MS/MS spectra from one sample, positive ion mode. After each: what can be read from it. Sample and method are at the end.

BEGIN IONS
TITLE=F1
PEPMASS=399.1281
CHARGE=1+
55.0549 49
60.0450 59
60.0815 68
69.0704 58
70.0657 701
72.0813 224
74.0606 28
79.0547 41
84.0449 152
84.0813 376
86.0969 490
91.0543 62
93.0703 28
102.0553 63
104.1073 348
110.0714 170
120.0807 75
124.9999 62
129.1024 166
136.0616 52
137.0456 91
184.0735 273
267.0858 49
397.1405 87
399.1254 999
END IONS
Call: By mass alone: 120.0807 C8H10N+, 110.0714 C5H8N3+, 104.1073 C5H14NO+, 102.0553 C4H8NO2+, 91.0543 C7H7+, 86.0969 C5H12N+, 84.0813 C5H10N+, 84.0449 C4H6NO+, 79.0547 C6H7+, 72.0813 C4H10N+, 70.0657 C4H8N+, 69.0704 C5H9+, 60.0815 C3H10N+, 60.0450 C2H6NO+, 55.0549 C4H7+. Commonly read as 110.0714 (histidine immonium), 104.1073 (choline), 84.0813 (lysine or pipecolate immonium), though other structures fit. No formula scored well. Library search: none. Elutes at 129 s.

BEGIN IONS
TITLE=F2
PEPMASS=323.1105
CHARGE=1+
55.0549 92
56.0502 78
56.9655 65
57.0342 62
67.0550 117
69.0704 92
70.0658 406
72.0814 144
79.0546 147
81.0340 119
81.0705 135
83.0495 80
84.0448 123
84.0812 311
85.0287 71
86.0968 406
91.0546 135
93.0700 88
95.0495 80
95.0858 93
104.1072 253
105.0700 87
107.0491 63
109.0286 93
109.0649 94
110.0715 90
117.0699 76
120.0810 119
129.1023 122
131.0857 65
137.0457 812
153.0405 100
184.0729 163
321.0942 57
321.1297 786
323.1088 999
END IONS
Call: By mass alone: 131.0857 C10H11+, 120.0810 C8H10N+, 117.0699 C9H9+, 110.0715 C5H8N3+, 109.0649 C7H9O+, 109.0286 C6H5O2+, 105.0700 C8H9+, 104.1072 C5H14NO+, 95.0858 C7H11+, 95.0495 C6H7O+, 93.0700 C7H9+, 91.0546 C7H7+, 86.0968 C5H12N+, 85.0287 C4H5O2+, 84.0812 C5H10N+, 84.0448 C4H6NO+, 83.0495 C5H7O+, 81.0705 C6H9+, 81.0340 C5H5O+, 79.0546 C6H7+, 72.0814 C4H10N+, 70.0658 C4H8N+, 69.0704 C5H9+, 67.0550 C5H7+, 57.0342 C3H5O+, 56.0502 C3H6N+, 55.0549 C4H7+. Commonly read as 104.1072 (choline), 91.0546 (benzyl or tropylium), 84.0812 (lysine or pipecolate immonium), though other structures fit. No formula scored well. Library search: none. Elutes at 129 s.

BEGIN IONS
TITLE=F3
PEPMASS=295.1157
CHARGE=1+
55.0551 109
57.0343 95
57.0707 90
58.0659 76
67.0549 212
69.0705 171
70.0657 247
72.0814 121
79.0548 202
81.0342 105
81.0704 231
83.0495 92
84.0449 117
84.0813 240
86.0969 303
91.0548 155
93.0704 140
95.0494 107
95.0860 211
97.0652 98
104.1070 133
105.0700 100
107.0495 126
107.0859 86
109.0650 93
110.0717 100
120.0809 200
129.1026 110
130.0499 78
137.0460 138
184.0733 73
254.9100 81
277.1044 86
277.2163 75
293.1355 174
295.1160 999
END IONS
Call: By mass alone: 130.0499 C5H8NO3+, 129.1026 C6H13N2O+, 120.0809 C8H10N+, 110.0717 C5H8N3+, 109.0650 C7H9O+, 107.0859 C8H11+, 107.0495 C7H7O+, 105.0700 C8H9+, 104.1070 C5H14NO+, 97.0652 C6H9O+, 95.0860 C7H11+, 95.0494 C6H7O+, 93.0704 C7H9+, 91.0548 C7H7+, 86.0969 C5H12N+, 84.0813 C5H10N+, 84.0449 C4H6NO+, 83.0495 C5H7O+, 81.0704 C6H9+, 81.0342 C5H5O+, 79.0548 C6H7+, 72.0814 C4H10N+, 70.0657 C4H8N+, 69.0705 C5H9+, 67.0549 C5H7+, 58.0659 C3H8N+, 57.0707 C4H9+, 57.0343 C3H5O+, 55.0551 C4H7+. Commonly read as 120.0809 (phenylalanine immonium), 110.0717 (histidine immonium), 104.1070 (choline), though other structures fit. Formula candidates: C11H15N6O4+ 0.31. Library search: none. Elutes at 129 s.

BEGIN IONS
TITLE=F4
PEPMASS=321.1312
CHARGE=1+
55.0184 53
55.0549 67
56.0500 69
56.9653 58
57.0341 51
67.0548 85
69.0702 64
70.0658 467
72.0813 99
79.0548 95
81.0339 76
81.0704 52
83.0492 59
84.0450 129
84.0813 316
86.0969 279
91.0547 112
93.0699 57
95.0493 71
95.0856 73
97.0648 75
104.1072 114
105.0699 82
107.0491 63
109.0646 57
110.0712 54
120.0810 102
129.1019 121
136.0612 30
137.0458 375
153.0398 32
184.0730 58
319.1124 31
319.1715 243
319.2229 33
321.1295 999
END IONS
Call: By mass alone: 120.0810 C8H10N+, 110.0712 C5H8N3+, 105.0699 C8H9+, 104.1072 C5H14NO+, 95.0856 C7H11+, 95.0493 C6H7O+, 93.0699 C7H9+, 91.0547 C7H7+, 86.0969 C5H12N+, 84.0813 C5H10N+, 84.0450 C4H6NO+, 83.0492 C5H7O+, 81.0704 C6H9+, 81.0339 C5H5O+, 79.0548 C6H7+, 72.0813 C4H10N+, 70.0658 C4H8N+, 69.0702 C5H9+, 67.0548 C5H7+, 57.0341 C3H5O+, 56.0500 C3H6N+, 55.0549 C4H7+, 55.0184 C3H3O+. Commonly read as 120.0810 (phenylalanine immonium), 104.1072 (choline), 91.0547 (benzyl or tropylium), though other structures fit. No formula scored well. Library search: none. Elutes at 130 s.

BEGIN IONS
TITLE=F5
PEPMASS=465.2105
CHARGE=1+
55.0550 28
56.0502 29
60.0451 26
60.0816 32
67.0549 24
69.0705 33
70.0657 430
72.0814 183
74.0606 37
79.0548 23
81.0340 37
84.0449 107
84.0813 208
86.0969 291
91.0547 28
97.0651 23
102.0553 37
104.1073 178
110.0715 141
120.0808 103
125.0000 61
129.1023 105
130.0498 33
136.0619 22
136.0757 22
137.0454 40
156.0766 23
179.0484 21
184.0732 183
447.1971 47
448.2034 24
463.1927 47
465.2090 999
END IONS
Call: By mass alone: 156.0766 C6H10N3O2+, 130.0498 C5H8NO3+, 120.0808 C8H10N+, 110.0715 C5H8N3+, 104.1073 C5H14NO+, 102.0553 C4H8NO2+, 97.0651 C6H9O+, 91.0547 C7H7+, 86.0969 C5H12N+, 84.0813 C5H10N+, 84.0449 C4H6NO+, 81.0340 C5H5O+, 79.0548 C6H7+, 74.0606 C3H8NO+, 72.0814 C4H10N+, 70.0657 C4H8N+, 69.0705 C5H9+, 67.0549 C5H7+, 60.0816 C3H10N+, 60.0451 C2H6NO+, 56.0502 C3H6N+, 55.0550 C4H7+. Commonly read as 120.0808 (phenylalanine immonium), 110.0715 (histidine immonium), 104.1073 (choline), though other structures fit. No formula scored well. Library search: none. Elutes at 130 s.

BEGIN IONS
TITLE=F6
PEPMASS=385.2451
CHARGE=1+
55.0550 49 C4H7+
56.0503 68 C3H6N+
67.0549 74 C5H7+
69.0705 61 C5H9+
70.0657 999 C4H8N+
72.0814 177 C4H10N+
79.0549 84 C6H7+
81.0339 62 C5H5O+
81.0705 95 C6H9+
84.0448 141 C4H6NO+
84.0813 343 C5H10N+
86.0969 329 C5H12N+
91.0546 71 C7H7+
93.0702 63 C7H9+
95.0858 73 C7H11+
97.0654 78 C6H9O+
104.1074 197 C5H14NO+
105.0701 52 C8H9+
109.0649 88 C7H9O+
110.0717 114 C5H8N3+
116.0708 57 C5H10NO2+
120.0811 87 C8H10N+
121.0650 51 C8H9O+
125.0000 54
127.0868 104 C6H11N2O+
129.1024 147 C6H13N2O+
131.0855 49 C10H11+
137.0457 61
155.0819 55 C7H11N2O2+
184.0735 141 C9H12O4+•
215.1391 291 C10H19N2O3+ (C8H14N2O2 lost)
216.1416 44
238.0533 61
245.1377 47
272.1602 55 C12H22N3O4+ (C6H11NO lost)
383.3310 70
END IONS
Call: Ion formula probably C18H33N4O5+. A better scan would help confirm this. (p = 0.69). Elutes at 131 s.
Chance of each structure for C18H32N4O5 [M+H]+: CC(C)CC(N)C(=O)NCC(=O)N1CCCC1C(=O)NC(C(=O)O)C(C)C (in silico), p=0.07; CCC(C)C(N)C(=O)NCC(=O)N1CCCC1C(=O)NC(C(=O)O)C(C)C (in silico), p=0.05; something else, p=0.88

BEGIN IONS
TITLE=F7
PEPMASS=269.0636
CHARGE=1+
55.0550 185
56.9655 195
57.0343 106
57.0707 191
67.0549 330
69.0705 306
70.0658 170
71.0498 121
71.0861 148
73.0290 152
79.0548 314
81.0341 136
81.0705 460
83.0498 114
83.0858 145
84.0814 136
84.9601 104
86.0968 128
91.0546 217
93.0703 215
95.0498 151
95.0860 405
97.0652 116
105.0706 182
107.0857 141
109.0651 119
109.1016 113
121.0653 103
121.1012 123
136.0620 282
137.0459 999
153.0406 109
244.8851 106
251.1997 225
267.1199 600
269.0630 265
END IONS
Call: By mass alone: 136.0620 C5H6N5+, 109.0651 C7H9O+, 105.0706 C8H9+, 97.0652 C6H9O+, 95.0498 C6H7O+, 91.0546 C7H7+, 83.0858 C6H11+, 83.0498 C5H7O+, 81.0705 C6H9+, 81.0341 C5H5O+, 79.0548 C6H7+, 73.0290 C3H5O2+, 71.0861 C5H11+, 71.0498 C4H7O+, 69.0705 C5H9+, 67.0549 C5H7+, 57.0707 C4H9+, 57.0343 C3H5O+, 55.0550 C4H7+. Commonly read as 136.0620 (protonated adenine), 91.0546 (benzyl or tropylium), though other structures fit. No formula scored well. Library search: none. Elutes at 131 s.

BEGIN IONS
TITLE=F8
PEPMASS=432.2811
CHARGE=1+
56.0503 84
60.0451 133
67.0550 49 C5H7+
70.0658 543
72.0815 145
74.0607 103
81.0340 42 C5H5O+
84.0449 158
84.0813 484
86.0969 428
87.0445 61 C4H7O2+
89.0602 999 C4H9O2+
91.0547 44 C7H7+
102.0555 81
104.1074 196
109.1016 45 C8H13+
110.0715 102
120.0806 93
129.1023 262
132.1019 43
133.0860 611 C6H13O3+
134.0892 46
136.0620 157
137.0457 102 C4H9O5+
146.9819 67
177.1119 216 C8H17O4+
184.0733 75
221.1383 40 C10H21O5+
255.0639 57
375.1176 88
415.2529 257
416.2570 57
END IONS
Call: Composition C18H42NO10+; not identified further. Class: Organooxygen compounds. A better scan would help confirm this. (p = 0.92). Elutes at 131 s.

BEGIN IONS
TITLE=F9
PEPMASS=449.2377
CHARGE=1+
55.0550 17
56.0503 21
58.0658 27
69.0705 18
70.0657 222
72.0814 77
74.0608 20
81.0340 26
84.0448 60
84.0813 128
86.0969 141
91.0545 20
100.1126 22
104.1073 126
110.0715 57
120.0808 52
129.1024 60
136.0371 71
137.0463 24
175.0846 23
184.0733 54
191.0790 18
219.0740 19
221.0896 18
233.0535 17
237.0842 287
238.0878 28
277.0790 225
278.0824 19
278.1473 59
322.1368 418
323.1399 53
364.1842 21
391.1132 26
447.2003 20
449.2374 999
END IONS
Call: By mass alone: 137.0463 C5H5N4O+, 120.0808 C8H10N+, 110.0715 C5H8N3+, 104.1073 C5H14NO+, 100.1126 C6H14N+, 86.0969 C5H12N+, 84.0813 C5H10N+, 84.0448 C4H6NO+, 81.0340 C5H5O+, 72.0814 C4H10N+, 70.0657 C4H8N+, 58.0658 C3H8N+. Commonly read as 104.1073 (choline), 84.0813 (lysine or pipecolate immonium), 70.0657 (proline immonium), though other structures fit. No formula scored well. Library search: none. Elutes at 132 s.

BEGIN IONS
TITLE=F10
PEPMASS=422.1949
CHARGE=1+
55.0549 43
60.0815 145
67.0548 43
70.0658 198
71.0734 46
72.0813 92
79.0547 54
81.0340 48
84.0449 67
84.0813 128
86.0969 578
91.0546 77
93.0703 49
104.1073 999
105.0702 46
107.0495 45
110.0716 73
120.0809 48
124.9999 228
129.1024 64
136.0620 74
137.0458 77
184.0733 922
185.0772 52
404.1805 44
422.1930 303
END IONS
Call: By mass alone: 129.1024 C6H13N2O+, 110.0716 C5H8N3+, 104.1073 C5H14NO+, 91.0546 C7H7+, 86.0969 C5H12N+, 84.0813 C5H10N+, 84.0449 C4H6NO+, 79.0547 C6H7+, 72.0813 C4H10N+, 70.0658 C4H8N+, 60.0815 C3H10N+. Commonly read as 104.1073 (choline), 70.0658 (proline immonium), though other structures fit. No formula scored well. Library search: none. Elutes at 133 s.

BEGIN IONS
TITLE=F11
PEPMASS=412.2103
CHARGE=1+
60.0815 151 C3H10N+
67.0548 90 C5H7+
70.0657 122 C4H8N+
71.0735 45
74.0606 98 C3H8NO+
84.0812 44 C5H10N+
86.0969 565 C5H12N+
104.1073 935 C5H14NO+
105.1105 46
109.1014 71 C8H13+
124.9999 260 C2H6O4P+
136.0618 46 C4H10NO4+
184.0733 999 C5H15NO4P+
185.0768 60
369.2127 74
394.1976 45
412.2090 367 C17H35NO8P+ precursor
END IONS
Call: A weak lead: LPC 9:1;O, C17H34NO8P, [M+H]+. (p = 0.75). Elutes at 133 s.

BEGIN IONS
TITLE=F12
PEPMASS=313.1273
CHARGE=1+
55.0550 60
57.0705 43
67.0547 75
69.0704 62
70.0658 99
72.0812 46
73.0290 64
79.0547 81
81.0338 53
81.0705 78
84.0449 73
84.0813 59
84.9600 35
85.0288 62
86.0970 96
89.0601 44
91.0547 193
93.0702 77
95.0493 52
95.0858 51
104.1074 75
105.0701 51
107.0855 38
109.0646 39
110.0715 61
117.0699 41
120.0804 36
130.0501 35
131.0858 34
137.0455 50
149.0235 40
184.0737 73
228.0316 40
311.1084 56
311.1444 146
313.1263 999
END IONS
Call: By mass alone: 131.0858 C10H11+, 130.0501 C5H8NO3+, 120.0804 C8H10N+, 117.0699 C9H9+, 110.0715 C5H8N3+, 107.0855 C8H11+, 105.0701 C8H9+, 104.1074 C5H14NO+, 95.0858 C7H11+, 95.0493 C6H7O+, 93.0702 C7H9+, 91.0547 C7H7+, 89.0601 C4H9O2+, 86.0970 C5H12N+, 85.0288 C4H5O2+, 84.0813 C5H10N+, 84.0449 C4H6NO+, 81.0705 C6H9+, 81.0338 C5H5O+, 79.0547 C6H7+, 73.0290 C3H5O2+, 72.0812 C4H10N+, 70.0658 C4H8N+, 69.0704 C5H9+, 67.0547 C5H7+, 57.0705 C4H9+, 55.0550 C4H7+. Commonly read as 120.0804 (phenylalanine immonium), 110.0715 (histidine immonium), 104.1074 (choline), though other structures fit. No formula scored well. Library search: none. Elutes at 133 s.

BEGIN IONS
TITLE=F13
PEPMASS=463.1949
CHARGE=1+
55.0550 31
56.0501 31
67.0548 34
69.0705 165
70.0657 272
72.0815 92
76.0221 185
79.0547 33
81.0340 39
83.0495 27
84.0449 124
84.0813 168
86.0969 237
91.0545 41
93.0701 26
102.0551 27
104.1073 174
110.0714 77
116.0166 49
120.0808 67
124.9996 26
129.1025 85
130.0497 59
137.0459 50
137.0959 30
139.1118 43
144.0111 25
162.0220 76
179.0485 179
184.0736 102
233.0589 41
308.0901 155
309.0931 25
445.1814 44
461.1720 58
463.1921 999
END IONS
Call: By mass alone: 130.0497 C5H8NO3+, 129.1025 C6H13N2O+, 120.0808 C8H10N+, 110.0714 C5H8N3+, 104.1073 C5H14NO+, 102.0551 C4H8NO2+, 93.0701 C7H9+, 91.0545 C7H7+, 86.0969 C5H12N+, 84.0813 C5H10N+, 84.0449 C4H6NO+, 83.0495 C5H7O+, 81.0340 C5H5O+, 79.0547 C6H7+, 72.0815 C4H10N+, 70.0657 C4H8N+, 69.0705 C5H9+, 67.0548 C5H7+, 56.0501 C3H6N+, 55.0550 C4H7+. Commonly read as 120.0808 (phenylalanine immonium), 110.0714 (histidine immonium), 104.1073 (choline), though other structures fit. No formula scored well. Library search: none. Elutes at 133 s.

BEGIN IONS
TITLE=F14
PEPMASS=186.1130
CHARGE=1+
55.0550 60 C4H7+ (C5H9NO3 lost)
55.9351 91
56.9655 57
57.0342 44 C3H5O+ (C6H11NO2 lost)
67.0549 51 C5H7+ (C4H9NO3 lost)
68.0501 47 C4H6N+ (C5H10O3 lost)
69.0705 143 C5H9+ (C4H7NO3 lost)
70.0293 123 C3H4NO+ (C6H12O2 lost)
72.0450 162 C3H6NO+ (C6H10O2 lost)
73.0654 57 C4H9O+ (C5H7NO2 lost)
79.0547 89 C6H7+ (C3H9NO3 lost)
80.0500 50 C5H6N+ (C4H10O3 lost)
81.0704 75 C6H9+ (C3H7NO3 lost)
83.0860 51 C6H11+ (C3H5NO3 lost)
84.0449 111 C4H6NO+ (C5H10O2 lost)
84.0813 199 C5H10N+ (C4H6O3 lost)
84.9602 285
86.0969 81 C5H12N+ (C4H4O3 lost)
88.0220 56
93.0702 45 C7H9+ (C2H7NO3 lost)
95.0859 53 C7H11+ (C2H5NO3 lost)
105.9349 50
107.0494 41 C7H7O+ (C2H9NO2 lost)
112.1122 44 C7H14N+ (C2H2O3 lost)
114.9566 52
116.9721 46
122.0966 111 C8H12N+ (CH2O2 + H2O lost)
128.9507 52
140.1069 999 C8H14NO+ (CH2O2 lost)
141.1104 84
163.9402 69
186.1125 580 C9H16NO3+ precursor
END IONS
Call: Likely formula C9H15NO3 ([M+H]+, ion C9H16NO3+). (p = 0.87). Elutes at 133 s.

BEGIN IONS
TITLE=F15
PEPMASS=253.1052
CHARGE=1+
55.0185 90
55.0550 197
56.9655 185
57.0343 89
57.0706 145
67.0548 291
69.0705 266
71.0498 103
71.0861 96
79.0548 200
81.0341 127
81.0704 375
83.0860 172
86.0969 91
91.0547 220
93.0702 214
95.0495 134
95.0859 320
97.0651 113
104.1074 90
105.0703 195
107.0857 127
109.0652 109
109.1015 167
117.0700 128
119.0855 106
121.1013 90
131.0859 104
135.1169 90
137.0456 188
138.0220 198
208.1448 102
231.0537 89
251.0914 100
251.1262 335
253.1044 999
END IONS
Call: By mass alone: 135.1169 C10H15+, 121.1013 C9H13+, 119.0855 C9H11+, 117.0700 C9H9+, 109.1015 C8H13+, 109.0652 C7H9O+, 107.0857 C8H11+, 104.1074 C5H14NO+, 97.0651 C6H9O+, 95.0859 C7H11+, 95.0495 C6H7O+, 93.0702 C7H9+, 91.0547 C7H7+, 86.0969 C5H12N+, 83.0860 C6H11+, 81.0704 C6H9+, 81.0341 C5H5O+, 79.0548 C6H7+, 71.0861 C5H11+, 71.0498 C4H7O+, 69.0705 C5H9+, 67.0548 C5H7+, 57.0706 C4H9+, 57.0343 C3H5O+, 55.0550 C4H7+, 55.0185 C3H3O+. Commonly read as 104.1074 (choline), 91.0547 (benzyl or tropylium), 86.0969 (leucine or isoleucine immonium), though other structures fit. No formula scored well. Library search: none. Elutes at 134 s.

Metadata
Mass spectrometer: Q Exactive
Preparation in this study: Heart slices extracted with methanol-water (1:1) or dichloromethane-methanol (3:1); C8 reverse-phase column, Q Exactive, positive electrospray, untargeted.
Sample: method: C8 column, positive mode, Q Exactive; run type: pooled QC
Dataset: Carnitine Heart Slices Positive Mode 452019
